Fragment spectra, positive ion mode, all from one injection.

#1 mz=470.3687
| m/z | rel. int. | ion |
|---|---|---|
| 89.0603 | 999 | C4H9O2+ |
| 133.0861 | 492 | C6H13O3+ |
| 85.1019 | 152 | C6H13+ |
| 177.1124 | 133 | C8H17O4+ |
| 327.2012 | 106 | C14H31O8+ loss of C9H21N |
| 453.3431 | 104 | C23H49O8+ loss of NH3 |
| 107.0859 | 96 | C8H11+ |
| 171.1168 | 86 | C13H15+ |
| 121.1013 | 77 | C9H13+ |
| 93.0705 | 76 | C7H9+ |
Interpretation: Tentatively CCCCCCCCCOCCOCCOCCOCCOCCOCCOCCO or a related isomer (C23H48O8, [M+NH4]+). (p = 0.50). Retention 601 s.
Candidates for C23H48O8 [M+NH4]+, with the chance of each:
  CCCCCCCCCOCCOCCOCCOCCOCCOCCOCCO (22%)
  other (78%)

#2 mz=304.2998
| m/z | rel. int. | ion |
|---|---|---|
| 304.2999 | 999 | C21H38N+ (precursor) |
| 91.0548 | 492 | C7H7+ |
| 212.2373 | 286 | C14H30N+ loss of C7H8 |
Interpretation: Benzododecinium, CCCCCCCCCCCC[N+](C)(C)Cc1ccccc1 or a close isomer (C21H38N, [M]+). Class: Benzene and substituted derivatives. (p = 0.97). Retention 602 s.
Candidates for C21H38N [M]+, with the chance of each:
  Benzododecinium, CCCCCCCCCCCC[N+](C)(C)Cc1ccccc1 (97%)
  other (3%)

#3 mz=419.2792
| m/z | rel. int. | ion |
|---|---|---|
| 419.2801 | 999 | C25H39O5+ (precursor) |
| 209.1169 | 401 | C12H17O3+ |
| 181.1223 | 338 | C11H17O2+ |
| 85.0654 | 73 | C5H9O+ |
| 107.0860 | 72 | C8H11+ |
| 121.1016 | 64 | C9H13+ |
| 321.1712 | 64 | C18H25O5+ loss of C7H14 |
| 125.0968 | 60 | C8H13O+ |
| 157.1015 | 59 |  |
| 97.1018 | 57 | C7H13+ |
Interpretation: Tentatively smenopyrone, CCc1oc(C(C)C(O)C(C)C2=C(C)C(=O)C(C)C(C(C)CC)O2)c(C)c(=O)c1C or a related isomer (C25H38O5, [M+H]+). (p = 0.53). Retention 603 s.
Candidates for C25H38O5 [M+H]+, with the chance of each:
  smenopyrone, CCc1oc(C(C)C(O)C(C)C2=C(C)C(=O)C(C)C(C(C)CC)O2)c(C)c(=O)c1C (17%)
  other (83%)

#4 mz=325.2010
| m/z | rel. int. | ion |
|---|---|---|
| 209.1172 | 999 | C12H17O3+ loss of C6H12O2 |
| 237.1121 | 990 | C13H17O4+ loss of C5H12O |
| 269.1383 | 211 | C14H21O5+ loss of C4H8 |
| 153.0547 | 87 | C8H9O3+ loss of C10H20O2 |
| 293.1751 | 80 | C17H25O4+ loss of CH4O |
| 191.1067 | 60 | C12H15O2+ loss of C6H14O3 |
| 111.0444 | 49 | C6H7O2+ |
| 181.0497 | 47 | C9H9O4+ loss of C9H20O |
| 325.2053 | 37 | C18H29O5+ (precursor) |
| 181.1223 | 30 |  |
Interpretation: Ion C18H29O5+, likely [M+H]+ of C18H28O5; structure open. (p = 0.84). Retention 605 s.

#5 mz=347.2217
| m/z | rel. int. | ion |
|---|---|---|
| 109.1016 | 999 | C8H13+ |
| 315.1981 | 316 |  |
| 347.2234 | 253 | C21H31O4+ (precursor) |
| 145.1014 | 246 | C11H13+ |
| 297.1876 | 238 |  |
| 319.0517 | 198 |  |
| 315.1612 | 153 |  |
| 161.0957 | 135 | C11H13O+ loss of C10H18O3 |
| 133.1014 | 131 | C10H13+ |
| 171.1173 | 131 | C13H15+ loss of C8H16O4 |
Interpretation: Ion C21H31O4+, likely [M+H]+ of C21H30O4; structure open. (p = 0.83). Retention 605 s.

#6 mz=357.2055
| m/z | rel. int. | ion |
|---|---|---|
| 357.2051 | 999 | C22H29O4+ (precursor) |
| 339.1950 | 279 |  |
| 297.1485 | 165 | C19H21O3+ loss of C3H8O |
| 311.2023 | 164 | C21H27O2+ loss of CH2O2 |
| 297.1852 | 152 | C20H25O2+ loss of C2H4O2 |
| 209.1329 | 148 | C16H17+ loss of C6H12O4 |
| 159.1169 | 146 | C12H15+ loss of C10H14O4 |
| 157.1015 | 140 |  |
| 107.0860 | 140 | C8H11+ |
| 119.0856 | 136 | C9H11+ |
Interpretation: Ion formula C22H29O4+; adduct and structure open. (p = 0.99). Retention 605 s.

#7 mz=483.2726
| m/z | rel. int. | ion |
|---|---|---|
| 311.2578 | 999 | C19H35O3+ loss of C3H9O6P |
| 483.2744 | 339 | C22H44O9P+ (precursor) |
| 95.0860 | 203 | C7H11+ |
| 81.0705 | 167 | C6H9+ |
| 121.1014 | 157 | C9H13+ |
| 107.0859 | 141 | C8H11+ |
| 109.1018 | 133 | C8H13+ |
| 155.0103 | 132 | C3H8O5P+ |
| 145.1012 | 124 | C11H13+ |
| 175.1113 | 106 | C12H15O+ |
Interpretation: Ion C22H44O9P+, likely [M+H]+ of C22H43O9P; structure open. Class: Glycerophospholipids. (p = 0.93). Retention 606 s.

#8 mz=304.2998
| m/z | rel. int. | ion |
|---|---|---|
| 304.2999 | 999 | C21H38N+ (precursor) |
| 91.0548 | 474 | C7H7+ |
| 212.2372 | 239 | C14H30N+ loss of C7H8 |
| 286.1885 | 32 |  |
| 121.1012 | 25 | C9H13+ loss of C12H25N |
| 286.1510 | 23 |  |
| 287.1656 | 21 |  |
| 286.1225 | 21 |  |
| 287.1974 | 19 |  |
| 244.1408 | 17 |  |
Interpretation: Ion formula C21H38N+; adduct and structure open. A better scan would help confirm this. (p = 0.98). Retention 608 s.

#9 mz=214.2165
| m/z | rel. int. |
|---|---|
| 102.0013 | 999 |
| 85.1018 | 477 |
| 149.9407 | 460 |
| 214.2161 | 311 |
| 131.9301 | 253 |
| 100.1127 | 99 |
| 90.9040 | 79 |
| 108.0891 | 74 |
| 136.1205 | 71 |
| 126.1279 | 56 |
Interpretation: Best ion formula, uncertain: C13H28NO+. Retention 609 s.

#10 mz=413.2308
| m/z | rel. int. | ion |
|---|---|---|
| 115.0757 | 999 | C6H11O2+ |
| 107.0859 | 52 | C8H11+ |
| 109.1015 | 49 | C8H13+ |
| 395.2219 | 48 | C25H31O4+ loss of H2O |
| 133.1013 | 44 | C10H13+ |
| 157.1012 | 38 |  |
| 145.1012 | 38 |  |
| 119.0860 | 35 |  |
| 381.1689 | 35 |  |
| 135.0809 | 34 |  |
Interpretation: Best ion formula, uncertain: C25H33O5+. This ion alone may not settle the call. (p = 0.79). Retention 610 s.

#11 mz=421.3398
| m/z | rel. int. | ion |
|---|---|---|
| 421.3403 | 999 | C23H46N2NaO3+ (precursor) |
| 363.3352 | 517 | C21H44N2NaO+ loss of C2H2O2 |
| 126.0527 | 432 | C4H9NNaO2+ |
| 318.2766 | 395 | C19H37NNaO+ loss of C4H9NO2 |
| 296.2953 | 214 | C19H38NO+ loss of C4H8NNaO2 |
| 107.0858 | 96 | C8H11+ |
| 95.0860 | 86 | C7H11+ |
| 109.1014 | 82 | C8H13+ |
| 385.1989 | 81 |  |
| 133.1014 | 77 | C10H13+ |
Interpretation: Ion C23H46N2NaO3+, likely [M+Na]+ of C23H46N2O3; structure open. (p = 0.75). Retention 611 s.
Candidates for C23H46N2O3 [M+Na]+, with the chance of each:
  pendecamaine, CCCCCCCCCCCCCCCC(=O)NCCC[N+](C)(C)CC(=O)[O-] (52%)
  CCCCCCCCC(CCCCCC)C([O-])=NCCC[N+](C)(C)CC(=O)O (7%)
  other (41%)

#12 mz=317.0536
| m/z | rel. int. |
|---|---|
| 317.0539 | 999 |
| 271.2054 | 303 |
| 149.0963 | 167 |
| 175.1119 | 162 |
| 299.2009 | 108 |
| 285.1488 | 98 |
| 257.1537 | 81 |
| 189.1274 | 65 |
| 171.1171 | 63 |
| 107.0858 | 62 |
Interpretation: By mass alone: 107.0858 C8H11+. Formula: undetermined. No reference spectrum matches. Retention 612 s.

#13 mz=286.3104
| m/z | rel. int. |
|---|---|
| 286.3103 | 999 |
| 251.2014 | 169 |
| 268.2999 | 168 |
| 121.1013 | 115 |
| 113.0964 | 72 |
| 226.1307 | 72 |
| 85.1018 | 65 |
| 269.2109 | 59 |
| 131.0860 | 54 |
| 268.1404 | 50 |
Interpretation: Losses from the precursor: H2O to 268.2999. By mass alone: 85.1018 C6H13+. Formula: undetermined. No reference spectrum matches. Retention 612 s.

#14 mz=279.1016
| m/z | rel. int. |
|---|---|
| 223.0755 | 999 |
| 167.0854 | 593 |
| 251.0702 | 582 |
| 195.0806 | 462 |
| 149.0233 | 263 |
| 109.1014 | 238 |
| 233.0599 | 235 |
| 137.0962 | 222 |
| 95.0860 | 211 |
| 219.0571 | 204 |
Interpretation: Losses from the precursor: C2H4 to 251.0702, C2H6O to 233.0599. Candidate ion formulas, none certain: C18H15O3+ 0.87. Assuming C18H15O3+: fragments: 251.0702 C16H11O3+, 233.0599 C16H9O2+, 223.0755 C15H11O2+, 195.0806 C14H11O+, 167.0854 C13H11+, 149.0233 C8H5O3+. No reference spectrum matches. Retention 614 s.

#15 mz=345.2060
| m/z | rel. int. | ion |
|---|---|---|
| 88.0763 | 999 |  |
| 284.2668 | 664 |  |
| 345.2066 | 568 | C21H29O4+ (precursor) |
| 313.1799 | 308 | C20H25O3+ loss of CH4O |
| 285.1851 | 283 | C19H25O2+ loss of C2H4O2 |
| 89.0794 | 256 |  |
| 106.0867 | 211 |  |
| 327.1954 | 203 | C21H27O3+ loss of H2O |
| 119.0857 | 198 | C9H11+ |
| 299.2009 | 190 | C20H27O2+ loss of CH2O2 |
Interpretation: Ion formula C21H29O4+; adduct and structure open. (p = 1.00). Retention 616 s.

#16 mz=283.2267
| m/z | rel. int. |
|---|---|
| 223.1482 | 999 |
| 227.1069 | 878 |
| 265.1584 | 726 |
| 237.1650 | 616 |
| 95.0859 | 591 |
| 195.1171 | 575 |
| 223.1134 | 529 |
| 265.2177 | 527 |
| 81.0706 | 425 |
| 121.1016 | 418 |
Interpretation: Ion formula C17H31O3+; adduct and structure open. Retention 619 s.

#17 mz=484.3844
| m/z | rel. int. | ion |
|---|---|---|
| 89.0603 | 999 | C4H9O2+ |
| 133.0862 | 492 | C6H13O3+ |
| 85.1019 | 147 | C6H13+ |
| 147.1170 | 141 | C11H15+ |
| 327.2007 | 137 |  |
| 81.0706 | 107 | C6H9+ |
| 157.1020 | 104 |  |
| 484.3800 | 94 | C24H54NO8+ (precursor) |
| 221.1369 | 90 |  |
| 133.1015 | 87 | C10H13+ |
Interpretation: Ion C24H54NO8+, likely [M+NH4]+ of C24H50O8; structure open. A better scan would help confirm this. (p = 0.87). Retention 620 s.
Candidates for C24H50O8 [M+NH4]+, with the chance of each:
  CCCCCCCCCCOCCOCCOCCOCCOCCOCCOCCO (33%)
  other (67%)

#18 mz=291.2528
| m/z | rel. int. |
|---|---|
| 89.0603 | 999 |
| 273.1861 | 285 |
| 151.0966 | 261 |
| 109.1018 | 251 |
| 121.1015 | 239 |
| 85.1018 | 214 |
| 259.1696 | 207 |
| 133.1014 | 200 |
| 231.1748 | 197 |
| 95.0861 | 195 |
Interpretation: Best ion formula, uncertain: C16H35O4+. Retention 622 s.

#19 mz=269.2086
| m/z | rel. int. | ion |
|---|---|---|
| 269.2121 | 999 | C16H29O3+ (precursor) |
| 121.1013 | 469 | C9H13+ loss of C7H16O3 |
| 93.0704 | 317 | C7H9+ loss of C9H20O3 |
| 209.1330 | 304 |  |
| 223.1484 | 276 |  |
| 205.1952 | 274 | C15H25+ loss of CH2O2 + H2O |
| 251.1444 | 264 |  |
| 135.1171 | 249 | C10H15+ loss of C6H14O3 |
| 227.1431 | 209 |  |
| 81.0705 | 200 | C6H9+ loss of C10H20O3 |
Interpretation: Best ion formula, uncertain: C16H29O3+. (p = 0.79). Retention 622 s.

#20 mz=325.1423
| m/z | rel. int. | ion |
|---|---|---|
| 325.1427 | 999 | C20H21O4+ (precursor) |
| 142.9387 | 799 |  |
| 265.1223 | 677 | C18H17O2+ loss of C2H4O2 |
| 307.1331 | 118 | C20H19O3+ loss of H2O |
| 237.0913 | 106 | C16H13O2+ loss of C4H8O2 |
| 265.1581 | 94 |  |
| 279.1752 | 93 |  |
| 81.0707 | 87 | C6H9+ |
| 109.1017 | 85 | C8H13+ |
| 279.1390 | 78 | C19H19O2+ loss of CH2O2 |
Interpretation: Best ion formula, uncertain: C20H21O4+. A better scan would help confirm this. (p = 0.82). Retention 624 s.

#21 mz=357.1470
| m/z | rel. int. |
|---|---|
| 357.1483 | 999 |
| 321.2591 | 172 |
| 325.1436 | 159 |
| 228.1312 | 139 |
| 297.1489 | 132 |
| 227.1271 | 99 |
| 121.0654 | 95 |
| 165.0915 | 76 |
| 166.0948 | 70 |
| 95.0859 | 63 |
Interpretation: By mass alone: 165.0915 C10H13O2+, 121.0654 C8H9O+, 95.0859 C7H11+. Formula: undetermined. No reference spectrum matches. Retention 625 s.

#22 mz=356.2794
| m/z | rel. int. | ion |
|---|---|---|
| 226.2168 | 999 | C14H28NO+ loss of C6H10O3 |
| 320.2553 | 763 |  |
| 133.0650 | 471 | C9H9O+ |
| 142.9390 | 444 |  |
| 296.2018 | 230 |  |
| 227.1281 | 165 | C12H19O4+ loss of C8H19N |
| 109.1015 | 161 | C8H13+ |
| 121.0651 | 141 | C8H9O+ |
| 165.0909 | 138 | C10H13O2+ loss of C10H25NO2 |
| 356.2794 | 136 | C20H38NO4+ (precursor) |
Interpretation: Best ion formula, uncertain: C20H38NO4+. (p = 0.86). Retention 627 s.

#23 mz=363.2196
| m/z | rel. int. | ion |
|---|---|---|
| 210.9752 | 999 |  |
| 105.0009 | 462 | C3H5O2S+ |
| 322.1932 | 335 |  |
| 105.0703 | 154 | C8H9+ |
| 95.0860 | 153 | C7H11+ |
| 157.1016 | 150 |  |
| 119.0858 | 145 | C9H11+ |
| 107.0860 | 138 | C8H11+ |
| 131.0860 | 136 | C10H11+ |
| 85.1018 | 134 | C6H13+ |
Interpretation: Ion formula C18H35O5S+; adduct and structure open. A better scan would help confirm this. (p = 0.97). Retention 627 s.

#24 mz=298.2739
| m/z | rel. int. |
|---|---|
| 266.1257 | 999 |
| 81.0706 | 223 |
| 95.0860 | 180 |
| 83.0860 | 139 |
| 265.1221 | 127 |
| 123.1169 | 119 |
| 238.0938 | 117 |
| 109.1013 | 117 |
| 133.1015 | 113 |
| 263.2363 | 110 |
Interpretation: Ion formula C18H36NO2+; adduct and structure open. Retention 629 s.

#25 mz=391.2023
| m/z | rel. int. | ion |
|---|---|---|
| 251.0469 | 999 | C12H12O4P+ loss of C10H20 |
| 149.0235 | 494 |  |
| 321.1250 | 376 | C17H22O4P+ loss of C5H10 |
| 391.2025 | 151 | C22H32O4P+ (precursor) |
| 167.0340 | 39 |  |
| 119.0856 | 32 |  |
| 95.0496 | 26 |  |
| 137.0961 | 25 |  |
| 95.0861 | 25 |  |
| 161.0961 | 23 |  |
Interpretation: Ion C22H32O4P+, likely [M+H]+ of C22H31O4P; structure open. (p = 0.98). Retention 630 s.
Candidates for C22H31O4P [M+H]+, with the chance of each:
  bis[4-(2-methylbutan-2-yl)phenyl] hydrogen phosphate, CCC(C)(C)c1ccc(OP(=O)(O)Oc2ccc(C(C)(C)CC)cc2)cc1 (11%)
  other (89%)

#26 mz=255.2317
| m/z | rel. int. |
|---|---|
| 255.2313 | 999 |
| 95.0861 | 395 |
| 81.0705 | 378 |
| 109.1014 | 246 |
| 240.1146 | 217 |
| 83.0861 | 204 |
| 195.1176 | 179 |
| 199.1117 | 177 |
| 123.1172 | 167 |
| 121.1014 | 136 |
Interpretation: Ion formula C16H31O2+; adduct and structure open. Retention 632 s.

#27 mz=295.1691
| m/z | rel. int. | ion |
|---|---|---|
| 295.1691 | 999 | C20H23O2+ (precursor) |
| 277.1582 | 257 |  |
| 249.1650 | 253 | C19H21+ loss of CH2O2 |
| 90.9771 | 236 |  |
| 105.0339 | 231 | C7H5O+ loss of C13H18O |
| 235.1483 | 195 | C18H19+ loss of C2H4O2 |
| 95.0861 | 176 | C7H11+ |
| 221.1330 | 171 | C17H17+ loss of C3H6O2 |
| 109.1016 | 168 | C8H13+ loss of C12H10O2 |
| 277.2163 | 164 |  |
Interpretation: Ion formula C20H23O2+; adduct and structure open. (p = 0.98). Retention 633 s.

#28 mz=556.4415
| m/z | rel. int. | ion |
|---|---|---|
| 89.0603 | 999 | C4H9O2+ |
| 133.0861 | 691 | C6H13O3+ |
| 371.2278 | 284 | C16H35O9+ loss of C12H27N |
| 177.1121 | 188 | C8H17O4+ |
| 103.0394 | 62 | C4H7O3+ |
| 87.0447 | 53 | C4H7O2+ |
| 283.1761 | 37 |  |
| 327.2015 | 30 |  |
| 85.1018 | 29 |  |
| 131.0706 | 26 |  |
Interpretation: [M+NH4]+ of C28H58O9; probably Octaethylene glycol monododecyl ether, CCCCCCCCCCCCOCCOCCOCCOCCOCCOCCOCCOCCO or a near isomer. (p = 0.74). Retention 634 s.
Candidates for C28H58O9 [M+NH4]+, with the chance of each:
  Octaethylene glycol monododecyl ether, CCCCCCCCCCCCOCCOCCOCCOCCOCCOCCOCCOCCO (74%)
  other (26%)

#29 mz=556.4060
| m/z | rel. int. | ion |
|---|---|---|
| 89.0603 | 999 | C4H9O2+ |
| 133.0861 | 771 | C6H13O3+ |
| 371.2279 | 421 | C16H35O9+ loss of C11H23NO |
| 177.1123 | 260 | C8H17O4+ |
| 283.1752 | 50 | C12H27O7+ |
| 87.0446 | 42 | C4H7O2+ |
| 85.1015 | 40 | C6H13+ |
| 327.2009 | 36 |  |
| 221.1388 | 31 |  |
| 239.1485 | 28 |  |
Interpretation: Ion C27H58NO10+, likely [M+NH4]+ of C27H54O10; structure open. Class: Carboxylic acids and derivatives. (p = 0.73). Retention 635 s.
Candidates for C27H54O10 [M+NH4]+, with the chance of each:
  CCCCCCCCCCCOCCOCCOCCOCCOCCOCCOCCOCC(=O)O (45%)
  other (55%)

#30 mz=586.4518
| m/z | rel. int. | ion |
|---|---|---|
| 89.0603 | 999 | C4H9O2+ |
| 133.0861 | 601 | C6H13O3+ |
| 97.0653 | 197 | C6H9O+ |
| 85.1019 | 154 | C6H13+ |
| 87.0448 | 148 | C4H7O2+ |
| 568.3203 | 148 |  |
| 177.1130 | 136 | C8H17O4+ |
| 117.0914 | 123 | C6H13O2+ |
| 101.0601 | 99 | C5H9O2+ |
| 208.0890 | 97 |  |
Interpretation: Tentatively CCCCCCCCCCCOCCOCCOCCOCCOCCOCCOCCOCCOCCO or a related isomer (C29H60O10, [M+NH4]+). (p = 0.64). Retention 635 s.
Candidates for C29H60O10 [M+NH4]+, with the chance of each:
  CCCCCCCCCCCOCCOCCOCCOCCOCCOCCOCCOCCOCCO (64%)
  other (36%)

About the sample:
Source given for the study: environmental samples
Mass spectrometer: Q Exactive
Study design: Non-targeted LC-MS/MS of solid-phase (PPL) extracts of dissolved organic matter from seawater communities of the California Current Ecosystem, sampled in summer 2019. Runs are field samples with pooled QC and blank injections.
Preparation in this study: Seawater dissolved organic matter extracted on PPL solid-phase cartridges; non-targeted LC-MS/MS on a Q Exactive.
Extract: PPL solid-phase extraction
Material: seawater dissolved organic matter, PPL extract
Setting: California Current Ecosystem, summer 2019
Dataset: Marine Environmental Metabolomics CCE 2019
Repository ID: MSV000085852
